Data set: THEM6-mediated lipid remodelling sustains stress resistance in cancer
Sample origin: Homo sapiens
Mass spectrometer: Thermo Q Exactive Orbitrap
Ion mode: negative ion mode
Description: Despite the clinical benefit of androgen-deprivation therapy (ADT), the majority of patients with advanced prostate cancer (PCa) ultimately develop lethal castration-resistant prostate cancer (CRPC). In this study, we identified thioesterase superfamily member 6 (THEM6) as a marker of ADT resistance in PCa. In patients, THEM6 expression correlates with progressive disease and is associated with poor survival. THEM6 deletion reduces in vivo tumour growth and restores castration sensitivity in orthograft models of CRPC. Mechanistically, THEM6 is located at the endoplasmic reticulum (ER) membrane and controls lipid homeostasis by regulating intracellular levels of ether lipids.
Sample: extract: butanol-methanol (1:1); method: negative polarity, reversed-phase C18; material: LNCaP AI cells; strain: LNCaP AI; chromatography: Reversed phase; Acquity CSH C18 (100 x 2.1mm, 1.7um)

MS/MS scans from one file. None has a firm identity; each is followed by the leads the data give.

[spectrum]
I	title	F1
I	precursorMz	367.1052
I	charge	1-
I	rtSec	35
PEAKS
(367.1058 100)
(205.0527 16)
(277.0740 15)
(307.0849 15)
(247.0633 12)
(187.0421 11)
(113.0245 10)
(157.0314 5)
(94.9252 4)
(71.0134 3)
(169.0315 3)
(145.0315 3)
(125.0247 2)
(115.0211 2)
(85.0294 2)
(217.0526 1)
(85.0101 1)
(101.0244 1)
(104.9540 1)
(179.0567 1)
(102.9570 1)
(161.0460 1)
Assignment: No annotation.

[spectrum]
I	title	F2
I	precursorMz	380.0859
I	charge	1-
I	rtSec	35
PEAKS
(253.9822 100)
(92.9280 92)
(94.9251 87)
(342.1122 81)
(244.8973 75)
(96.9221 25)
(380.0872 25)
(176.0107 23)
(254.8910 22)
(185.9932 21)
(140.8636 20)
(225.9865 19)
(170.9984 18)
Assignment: Tentative composition C13H18NO12-. Another ion of the same compound would help confirm this. Some main peaks are unassigned, so the spectrum may be mixed.

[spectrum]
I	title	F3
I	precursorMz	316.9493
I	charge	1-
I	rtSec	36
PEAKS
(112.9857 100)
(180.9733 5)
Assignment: Likely salt cluster ion: C5HO6F6Na2-.

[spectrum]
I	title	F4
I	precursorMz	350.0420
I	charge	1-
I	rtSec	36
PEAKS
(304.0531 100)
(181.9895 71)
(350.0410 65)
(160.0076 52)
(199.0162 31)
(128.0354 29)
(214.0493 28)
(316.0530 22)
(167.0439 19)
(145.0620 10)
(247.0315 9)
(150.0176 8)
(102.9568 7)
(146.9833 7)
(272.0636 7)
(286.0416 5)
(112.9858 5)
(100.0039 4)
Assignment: Precursor loses H2S to 316.0530.

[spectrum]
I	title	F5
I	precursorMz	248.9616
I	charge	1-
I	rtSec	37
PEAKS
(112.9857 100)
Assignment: Likely salt cluster ion: C4O4F6Na-.

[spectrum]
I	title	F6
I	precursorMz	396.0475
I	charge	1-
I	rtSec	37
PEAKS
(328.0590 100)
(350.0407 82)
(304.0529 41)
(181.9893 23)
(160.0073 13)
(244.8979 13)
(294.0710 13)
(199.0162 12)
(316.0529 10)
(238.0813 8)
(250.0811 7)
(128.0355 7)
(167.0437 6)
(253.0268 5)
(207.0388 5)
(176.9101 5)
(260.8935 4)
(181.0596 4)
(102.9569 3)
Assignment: Precursor loses CH2O2 to 350.0407.

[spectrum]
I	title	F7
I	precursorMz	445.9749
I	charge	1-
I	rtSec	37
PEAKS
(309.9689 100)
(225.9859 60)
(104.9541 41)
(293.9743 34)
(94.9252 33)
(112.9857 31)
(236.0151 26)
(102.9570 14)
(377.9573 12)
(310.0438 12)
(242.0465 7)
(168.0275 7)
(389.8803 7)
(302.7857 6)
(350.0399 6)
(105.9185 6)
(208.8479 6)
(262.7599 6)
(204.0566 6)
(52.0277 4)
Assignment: Likely inorganic or metal-containing ion.

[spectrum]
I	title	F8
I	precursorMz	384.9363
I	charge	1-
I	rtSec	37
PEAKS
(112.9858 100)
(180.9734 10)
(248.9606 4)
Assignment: Likely salt cluster ion: C6O6F9Na2-.
